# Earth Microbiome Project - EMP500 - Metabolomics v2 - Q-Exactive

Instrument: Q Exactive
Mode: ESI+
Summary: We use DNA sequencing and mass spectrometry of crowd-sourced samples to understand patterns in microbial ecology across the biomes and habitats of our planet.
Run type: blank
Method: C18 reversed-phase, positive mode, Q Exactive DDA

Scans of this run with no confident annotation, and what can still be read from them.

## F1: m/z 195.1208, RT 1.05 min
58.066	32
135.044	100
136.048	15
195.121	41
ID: Tentatively (4-carboxyphenyl)methyl-trimethylazanium, C[N+](C)(C)Cc1ccc(C(=O)O)cc1 (C11H16NO2, [M]+). What was isolated is the M+1 isotope of that ion.

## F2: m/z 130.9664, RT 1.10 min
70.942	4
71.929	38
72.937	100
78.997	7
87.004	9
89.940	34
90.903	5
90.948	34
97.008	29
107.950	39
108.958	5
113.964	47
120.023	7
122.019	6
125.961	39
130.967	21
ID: Reads as inorganic or metal-containing ion.

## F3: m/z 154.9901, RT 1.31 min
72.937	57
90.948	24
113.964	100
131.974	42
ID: Reads as inorganic or metal-containing ion.

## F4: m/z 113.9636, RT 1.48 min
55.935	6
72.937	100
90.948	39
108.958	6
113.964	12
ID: Reads as inorganic or metal-containing ion.

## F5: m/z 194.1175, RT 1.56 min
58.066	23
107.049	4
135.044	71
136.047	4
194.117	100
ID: [M]+ of C11H16NO2; a weak lead is (4-carboxyphenyl)methyl-trimethylazanium, C[N+](C)(C)Cc1ccc(C(=O)O)cc1 or something close to it.
Assigned peaks: 58.066: C3H8N+; 107.049: C7H7O+ (loss of C4H9NO); 135.044: C8H7O2+ (loss of C3H9N); 194.117: precursor
Possible structures for C11H16NO2 [M]+ (probability): (4-carboxyphenyl)methyl-trimethylazanium, C[N+](C)(C)Cc1ccc(C(=O)O)cc1 0.35; (3-carboxyphenyl)methyl-trimethylazanium, C[N+](C)(C)Cc1cccc(C(=O)O)c1 0.06; not listed 0.59

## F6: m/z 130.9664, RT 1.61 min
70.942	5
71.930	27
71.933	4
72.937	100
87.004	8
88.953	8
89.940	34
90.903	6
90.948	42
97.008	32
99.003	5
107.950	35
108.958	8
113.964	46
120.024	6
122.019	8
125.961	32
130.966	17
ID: Reads as inorganic or metal-containing ion.

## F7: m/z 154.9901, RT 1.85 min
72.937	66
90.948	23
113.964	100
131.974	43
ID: Reads as inorganic or metal-containing ion.

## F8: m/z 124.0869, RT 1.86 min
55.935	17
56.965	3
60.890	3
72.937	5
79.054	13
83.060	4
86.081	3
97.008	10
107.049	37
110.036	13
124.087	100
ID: Ion formula C6H10N3+; adduct and structure open. This scan alone may not settle the call.
